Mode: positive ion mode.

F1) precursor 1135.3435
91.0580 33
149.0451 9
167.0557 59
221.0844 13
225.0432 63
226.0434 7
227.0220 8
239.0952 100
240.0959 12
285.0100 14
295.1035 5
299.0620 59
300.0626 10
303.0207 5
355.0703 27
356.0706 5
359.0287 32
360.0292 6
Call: Reads as siloxane background ion. Elutes at 14.3 min.

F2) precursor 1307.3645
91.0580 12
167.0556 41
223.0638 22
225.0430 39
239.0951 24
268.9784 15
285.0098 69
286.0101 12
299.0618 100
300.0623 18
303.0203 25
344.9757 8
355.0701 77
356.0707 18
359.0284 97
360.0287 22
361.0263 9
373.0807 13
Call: Reads as siloxane background ion. Elutes at 15.2 min.

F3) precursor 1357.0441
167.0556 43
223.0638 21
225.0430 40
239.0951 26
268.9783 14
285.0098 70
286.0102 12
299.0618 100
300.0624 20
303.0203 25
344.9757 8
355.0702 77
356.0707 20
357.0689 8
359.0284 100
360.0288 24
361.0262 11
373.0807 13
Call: Reads as siloxane background ion. Elutes at 15.4 min.

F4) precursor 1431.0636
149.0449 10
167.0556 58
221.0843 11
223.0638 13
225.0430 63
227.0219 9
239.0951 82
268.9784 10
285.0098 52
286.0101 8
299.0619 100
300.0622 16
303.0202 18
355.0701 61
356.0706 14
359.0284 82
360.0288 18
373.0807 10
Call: Reads as siloxane background ion. Elutes at 15.9 min.

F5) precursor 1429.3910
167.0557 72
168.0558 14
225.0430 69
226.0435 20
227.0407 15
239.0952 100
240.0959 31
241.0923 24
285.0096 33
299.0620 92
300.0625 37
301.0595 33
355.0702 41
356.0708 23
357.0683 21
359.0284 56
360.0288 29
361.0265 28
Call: Reads as siloxane background ion. Elutes at 15.9 min.

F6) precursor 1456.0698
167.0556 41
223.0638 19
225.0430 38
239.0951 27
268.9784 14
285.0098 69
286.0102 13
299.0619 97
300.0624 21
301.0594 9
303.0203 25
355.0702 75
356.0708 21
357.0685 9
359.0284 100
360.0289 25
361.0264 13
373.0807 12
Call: Reads as siloxane background ion. Elutes at 16.0 min.

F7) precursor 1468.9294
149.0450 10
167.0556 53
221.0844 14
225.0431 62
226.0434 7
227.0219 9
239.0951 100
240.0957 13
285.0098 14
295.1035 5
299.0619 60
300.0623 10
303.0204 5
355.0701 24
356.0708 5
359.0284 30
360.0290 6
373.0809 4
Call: Reads as siloxane background ion. Elutes at 16.1 min.

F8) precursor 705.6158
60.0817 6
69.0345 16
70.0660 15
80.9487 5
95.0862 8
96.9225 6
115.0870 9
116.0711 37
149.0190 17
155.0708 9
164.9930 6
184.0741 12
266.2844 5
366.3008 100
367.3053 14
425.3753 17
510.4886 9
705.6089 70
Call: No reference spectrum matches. Tentative formulas, best first: C43H81N2O5+ (79% of fragment height). Low-mass fragments fit 116.0711 C5H10NO2+, 115.0870 C5H11N2O+, 95.0862 C7H11+, 70.0660 C4H8N+, 69.0345 C4H5O+, 60.0817 C3H10N+. Elutes at 17.7 min.

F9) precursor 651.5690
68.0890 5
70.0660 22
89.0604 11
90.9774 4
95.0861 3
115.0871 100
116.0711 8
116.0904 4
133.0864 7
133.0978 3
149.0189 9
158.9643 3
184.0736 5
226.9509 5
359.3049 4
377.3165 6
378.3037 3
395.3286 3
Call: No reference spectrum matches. Tentative formulas, best first: C39H75N2O5+ (72% of fragment height). Low-mass fragments fit 133.0864 C6H13O3+, 116.0711 C5H10NO2+, 115.0871 C5H11N2O+, 89.0604 C4H9O2+, 70.0660 C4H8N+. Elutes at 18.9 min.

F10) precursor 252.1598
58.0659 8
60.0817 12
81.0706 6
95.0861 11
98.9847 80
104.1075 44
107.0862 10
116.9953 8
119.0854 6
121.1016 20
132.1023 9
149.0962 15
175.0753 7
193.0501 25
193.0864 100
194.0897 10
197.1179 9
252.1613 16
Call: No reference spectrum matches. No confident formula. Mass differences fit C3H9N to 193.0864. Low-mass fragments fit 121.1016 C9H13+, 119.0854 C9H11+, 107.0862 C8H11+, 104.1075 C5H14NO+, 95.0861 C7H11+, 81.0706 C6H9+, 60.0817 C3H10N+, 58.0659 C3H8N+. Elutes at 21.0 min.

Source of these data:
Acquired on: Q Exactive Plus
Run type: pooled QC
Project: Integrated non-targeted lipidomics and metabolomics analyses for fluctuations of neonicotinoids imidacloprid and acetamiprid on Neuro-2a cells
